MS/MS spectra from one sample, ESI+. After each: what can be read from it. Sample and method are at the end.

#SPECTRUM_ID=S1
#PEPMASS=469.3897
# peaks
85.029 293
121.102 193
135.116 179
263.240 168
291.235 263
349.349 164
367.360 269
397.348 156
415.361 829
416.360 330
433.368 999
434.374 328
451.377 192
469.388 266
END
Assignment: Ion formula probably C28H53O5+. Elutes at 610 s.
Peaks:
- 469.388 = precursor
- 451.377 = C28H51O4+ (loss of H2O)
- 433.368 = C28H49O3+ (loss of 2 H2O)
- 415.361 = C28H47O2+ (loss of 3 H2O)
- 397.348 = C28H45O+ (loss of H8O4)
- 367.360 = C24H47O2+
- 349.349 = C24H45O+
- 263.240 = C18H31O+
- 135.116 = C10H15+
- 121.102 = C9H13+
- 85.029 = C4H5O2+

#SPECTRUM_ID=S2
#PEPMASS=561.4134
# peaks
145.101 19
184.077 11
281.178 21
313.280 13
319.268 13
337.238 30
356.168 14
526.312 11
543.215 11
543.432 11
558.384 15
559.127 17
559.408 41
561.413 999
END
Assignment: Ion formula probably C32H58NaO6+. Another ion of the same compound would help confirm this. Elutes at 611 s.

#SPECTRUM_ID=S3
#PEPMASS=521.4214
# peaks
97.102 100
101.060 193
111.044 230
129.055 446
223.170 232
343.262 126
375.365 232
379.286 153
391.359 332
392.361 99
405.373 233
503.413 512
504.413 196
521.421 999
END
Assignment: Ion formula probably C32H57O5+. This scan alone may not settle the call. Elutes at 611 s.
Peaks:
- 521.421 = precursor
- 503.413 = C32H55O4+ (loss of H2O)
- 405.373 = C27H49O2+
- 391.359 = C26H47O2+
- 379.286 = C23H39O4+
- 375.365 = C26H47O+
- 223.170 = C14H23O2+
- 129.055 = C6H9O3+
- 111.044 = C6H7O2+
- 101.060 = C5H9O2+
- 97.102 = C7H13+

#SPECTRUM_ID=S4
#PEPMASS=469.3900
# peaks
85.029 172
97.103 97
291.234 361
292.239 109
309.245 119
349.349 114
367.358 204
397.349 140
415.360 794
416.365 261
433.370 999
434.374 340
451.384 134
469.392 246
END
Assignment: Ion formula probably C28H53O5+. Elutes at 612 s.
Peaks:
- 469.392 = precursor
- 433.370 = C28H49O3+ (loss of 2 H2O)
- 415.360 = C28H47O2+ (loss of 3 H2O)
- 397.349 = C28H45O+ (loss of H8O4)
- 367.358 = C24H47O2+
- 349.349 = C24H45O+
- 309.245 = C19H33O3+
- 97.103 = C7H13+
- 85.029 = C4H5O2+

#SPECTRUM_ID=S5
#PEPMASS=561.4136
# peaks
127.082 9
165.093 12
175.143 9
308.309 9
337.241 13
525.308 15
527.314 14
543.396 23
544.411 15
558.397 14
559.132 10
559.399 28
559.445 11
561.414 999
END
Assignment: Ion formula probably C32H58NaO6+. Another ion of the same compound would help confirm this. Elutes at 612 s.

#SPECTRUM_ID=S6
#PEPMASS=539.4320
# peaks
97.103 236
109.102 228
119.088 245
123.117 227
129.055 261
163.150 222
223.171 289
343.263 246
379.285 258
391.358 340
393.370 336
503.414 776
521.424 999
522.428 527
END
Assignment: Ion formula probably C32H59O6+. Elutes at 612 s.
Peaks:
- 521.424 = C32H57O5+ (loss of H2O)
- 503.414 = C32H55O4+ (loss of 2 H2O)
- 391.358 = C26H47O2+
- 379.285 = C23H39O4+
- 223.171 = C14H23O2+
- 163.150 = C12H19+
- 129.055 = C6H9O3+
- 123.117 = C9H15+
- 109.102 = C8H13+
- 97.103 = C7H13+
Ranked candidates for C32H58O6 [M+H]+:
- 13,20-dioxodotriacontanedioic acid, O=C(O)CCCCCCCCCCCC(=O)CCCCCCC(=O)CCCCCCCCCCCC(=O)O: 0.21
- other: 0.79

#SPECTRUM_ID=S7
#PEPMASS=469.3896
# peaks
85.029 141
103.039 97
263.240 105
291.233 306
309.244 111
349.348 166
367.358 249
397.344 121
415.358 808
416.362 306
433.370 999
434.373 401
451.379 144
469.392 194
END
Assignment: Ion formula probably C28H53O5+. Elutes at 613 s.
Peaks:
- 469.392 = precursor
- 451.379 = C28H51O4+ (loss of H2O)
- 433.370 = C28H49O3+ (loss of 2 H2O)
- 415.358 = C28H47O2+ (loss of 3 H2O)
- 367.358 = C24H47O2+
- 349.348 = C24H45O+
- 309.244 = C19H33O3+
- 263.240 = C18H31O+
- 103.039 = C4H7O3+
- 85.029 = C4H5O2+

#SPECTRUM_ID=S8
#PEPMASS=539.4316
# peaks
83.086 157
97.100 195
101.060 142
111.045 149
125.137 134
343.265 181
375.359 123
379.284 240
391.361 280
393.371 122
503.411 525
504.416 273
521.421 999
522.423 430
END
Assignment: Ion formula probably C32H59O6+. Elutes at 613 s.
Peaks:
- 521.421 = C32H57O5+ (loss of H2O)
- 503.411 = C32H55O4+ (loss of 2 H2O)
- 393.371 = C26H49O2+
- 391.361 = C26H47O2+
- 379.284 = C23H39O4+
- 111.045 = C6H7O2+
- 101.060 = C5H9O2+
- 97.100 = C7H13+
- 83.086 = C6H11+
Ranked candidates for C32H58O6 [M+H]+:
- 13,20-dioxodotriacontanedioic acid, O=C(O)CCCCCCCCCCCC(=O)CCCCCCC(=O)CCCCCCCCCCCC(=O)O: 0.19
- other: 0.81

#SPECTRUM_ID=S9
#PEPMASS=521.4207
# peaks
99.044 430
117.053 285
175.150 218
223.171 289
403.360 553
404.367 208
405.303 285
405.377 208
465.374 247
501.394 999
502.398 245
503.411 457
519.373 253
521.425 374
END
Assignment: Ion formula probably C32H57O5+. This scan alone may not settle the call. Elutes at 615 s.

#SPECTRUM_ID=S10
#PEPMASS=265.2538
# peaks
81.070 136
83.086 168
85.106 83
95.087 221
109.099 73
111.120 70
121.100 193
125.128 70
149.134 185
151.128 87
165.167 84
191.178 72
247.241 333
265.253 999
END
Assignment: Ion formula C18H33O+; adduct and structure open. This scan alone may not settle the call. Elutes at 615 s.

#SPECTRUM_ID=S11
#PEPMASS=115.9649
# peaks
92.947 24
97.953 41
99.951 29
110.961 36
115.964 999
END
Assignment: Likely inorganic or metal-containing ion. This scan alone may not settle the call. Elutes at 622 s.

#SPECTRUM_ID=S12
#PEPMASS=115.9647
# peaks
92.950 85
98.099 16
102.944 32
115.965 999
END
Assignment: Likely inorganic or metal-containing ion. This scan alone may not settle the call. Elutes at 623 s.

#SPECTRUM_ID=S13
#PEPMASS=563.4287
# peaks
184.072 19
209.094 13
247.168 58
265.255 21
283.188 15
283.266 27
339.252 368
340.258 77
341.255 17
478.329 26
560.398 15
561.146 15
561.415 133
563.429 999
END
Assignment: Likely formula C32H60O6 ([M+Na]+, ion C32H60NaO6+). Elutes at 623 s.
Peaks:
- 563.429 = precursor
- 283.266 = C18H35O2+
- 265.255 = C18H33O+
- 247.168 = C14H24NaO2+

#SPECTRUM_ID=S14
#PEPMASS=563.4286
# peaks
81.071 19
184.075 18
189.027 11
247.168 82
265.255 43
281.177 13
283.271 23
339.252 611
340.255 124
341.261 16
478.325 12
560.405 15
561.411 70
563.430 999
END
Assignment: Ion formula probably C32H60NaO6+. Elutes at 625 s.
Peaks:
- 563.430 = precursor
- 265.255 = C18H33O+
- 247.168 = C14H24NaO2+

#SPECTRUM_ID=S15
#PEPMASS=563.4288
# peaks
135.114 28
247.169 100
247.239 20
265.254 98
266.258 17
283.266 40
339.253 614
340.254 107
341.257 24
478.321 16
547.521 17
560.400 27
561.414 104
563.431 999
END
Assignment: Likely formula C32H60O6 ([M+Na]+, ion C32H60NaO6+). Elutes at 626 s.
Peaks:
- 563.431 = precursor
- 283.266 = C18H35O2+
- 265.254 = C18H33O+

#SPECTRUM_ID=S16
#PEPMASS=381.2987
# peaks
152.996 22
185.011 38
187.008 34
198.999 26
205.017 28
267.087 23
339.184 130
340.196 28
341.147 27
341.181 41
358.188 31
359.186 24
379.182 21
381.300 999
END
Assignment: Ion formula C21H42NaO4+; adduct and structure open. Another ion of the same compound would help confirm this. Elutes at 626 s.

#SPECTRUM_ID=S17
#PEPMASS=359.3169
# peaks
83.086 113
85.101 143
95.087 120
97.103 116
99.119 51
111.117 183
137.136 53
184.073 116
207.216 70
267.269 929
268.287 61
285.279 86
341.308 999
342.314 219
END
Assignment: A weak lead: MG 18:0, C21H42O4, [M+H]+. Elutes at 626 s.
Peaks:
- 341.308 = C21H41O3+ (loss of H2O)
- 285.279 = C18H37O2+ (loss of C3H6O2)
- 267.269 = C18H35O+ (loss of C3H8O3)
- 111.117 = C8H15+
- 85.101 = C6H13+
- 83.086 = C6H11+

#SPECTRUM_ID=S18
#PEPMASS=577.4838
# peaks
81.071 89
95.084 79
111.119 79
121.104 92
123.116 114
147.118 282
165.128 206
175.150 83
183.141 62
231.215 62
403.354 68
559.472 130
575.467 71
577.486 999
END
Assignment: Ion formula probably C36H65O5+. Elutes at 628 s.
Peaks:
- 577.486 = precursor
- 559.472 = C36H63O4+ (loss of H2O)
- 175.150 = C13H19+
- 165.128 = C11H17O+
- 147.118 = C11H15+
- 123.116 = C9H15+
- 111.119 = C8H15+
- 81.071 = C6H9+
Ranked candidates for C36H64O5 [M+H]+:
- CCCCCCCCOC1=C(C)C(C)C(O)C=C1CCC(C)CCCC(C)=CCCC(C)(O)CCCC(C)C(=O)O: 0.14
- other: 0.86

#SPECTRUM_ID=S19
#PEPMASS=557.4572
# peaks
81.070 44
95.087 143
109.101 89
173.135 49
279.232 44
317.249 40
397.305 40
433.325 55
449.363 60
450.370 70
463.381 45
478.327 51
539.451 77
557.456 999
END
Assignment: Ion formula probably C36H61O4+. Elutes at 630 s.
Peaks:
- 557.456 = precursor
- 539.451 = C36H59O3+ (loss of H2O)
- 463.381 = C29H51O4+ (loss of C7H10)
- 449.363 = C28H49O4+
- 317.249 = C21H33O2+
- 279.232 = C18H31O2+
- 109.101 = C8H13+
- 95.087 = C7H11+
- 81.070 = C6H9+

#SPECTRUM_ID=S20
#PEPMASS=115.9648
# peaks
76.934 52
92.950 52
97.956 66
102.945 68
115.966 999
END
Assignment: Likely inorganic or metal-containing ion. This scan alone may not settle the call. Elutes at 630 s.

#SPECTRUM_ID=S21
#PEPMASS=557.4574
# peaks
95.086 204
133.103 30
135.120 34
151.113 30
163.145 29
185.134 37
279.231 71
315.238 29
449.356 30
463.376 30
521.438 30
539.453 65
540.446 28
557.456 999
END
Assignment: Ion formula probably C36H61O4+. Elutes at 631 s.
Peaks:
- 557.456 = precursor
- 521.438 = C36H57O2+ (loss of 2 H2O)
- 463.376 = C29H51O4+ (loss of C7H10)
- 279.231 = C18H31O2+
- 185.134 = C14H17+
- 151.113 = C10H15O+
- 133.103 = C10H13+
- 95.086 = C7H11+

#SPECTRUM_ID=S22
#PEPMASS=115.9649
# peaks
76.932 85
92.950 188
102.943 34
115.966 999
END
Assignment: Likely inorganic or metal-containing ion. This scan alone may not settle the call. Elutes at 631 s.

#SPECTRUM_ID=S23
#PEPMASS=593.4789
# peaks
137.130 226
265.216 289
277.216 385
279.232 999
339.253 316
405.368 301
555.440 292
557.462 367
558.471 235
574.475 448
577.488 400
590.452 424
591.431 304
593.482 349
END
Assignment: Ion formula probably C36H65O6+. Elutes at 632 s.

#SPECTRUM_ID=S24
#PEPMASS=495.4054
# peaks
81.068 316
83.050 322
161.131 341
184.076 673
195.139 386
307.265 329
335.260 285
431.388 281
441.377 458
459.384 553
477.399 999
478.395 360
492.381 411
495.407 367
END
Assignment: Neutral losses: 2 H2O to 459.384, CH2O2 + H2O to 431.388. Elutes at 633 s.

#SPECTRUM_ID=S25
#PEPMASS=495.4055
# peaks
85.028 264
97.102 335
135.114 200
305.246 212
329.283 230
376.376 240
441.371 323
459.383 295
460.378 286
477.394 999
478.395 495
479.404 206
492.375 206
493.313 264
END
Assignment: Ion formula probably C30H55O5+. Much of the strong signal is not assigned to this ion. Elutes at 634 s.

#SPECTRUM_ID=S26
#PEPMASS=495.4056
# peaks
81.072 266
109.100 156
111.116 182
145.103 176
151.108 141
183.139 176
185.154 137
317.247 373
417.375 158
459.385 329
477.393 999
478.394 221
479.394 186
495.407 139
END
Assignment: Ion formula probably C30H55O5+. Elutes at 636 s.

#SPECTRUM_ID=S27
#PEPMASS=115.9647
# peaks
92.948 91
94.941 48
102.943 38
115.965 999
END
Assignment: Likely inorganic or metal-containing ion. This scan alone may not settle the call. Elutes at 637 s.

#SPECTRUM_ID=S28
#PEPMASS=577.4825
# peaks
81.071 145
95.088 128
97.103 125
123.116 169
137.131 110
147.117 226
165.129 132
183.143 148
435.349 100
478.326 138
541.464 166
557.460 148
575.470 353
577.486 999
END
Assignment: Ion formula probably C36H65O5+. Elutes at 638 s.

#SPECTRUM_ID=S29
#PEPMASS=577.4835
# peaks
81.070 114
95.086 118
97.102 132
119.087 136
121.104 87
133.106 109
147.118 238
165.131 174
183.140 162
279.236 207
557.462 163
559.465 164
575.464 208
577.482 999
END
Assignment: Ion formula probably C36H65O5+. This scan alone may not settle the call. Elutes at 639 s.

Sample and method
Organism or sample type: Homo sapiens
Instrument: maXis 4G
Study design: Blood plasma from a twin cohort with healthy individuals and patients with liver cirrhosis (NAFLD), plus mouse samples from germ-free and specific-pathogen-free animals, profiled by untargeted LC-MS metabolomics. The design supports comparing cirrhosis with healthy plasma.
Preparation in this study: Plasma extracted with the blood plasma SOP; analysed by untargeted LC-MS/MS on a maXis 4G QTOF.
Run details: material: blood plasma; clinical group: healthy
Dataset: Nobel twin study blood plasma
Tags: blood, serum, twins, NAFLD, Cirrhosis
Accession: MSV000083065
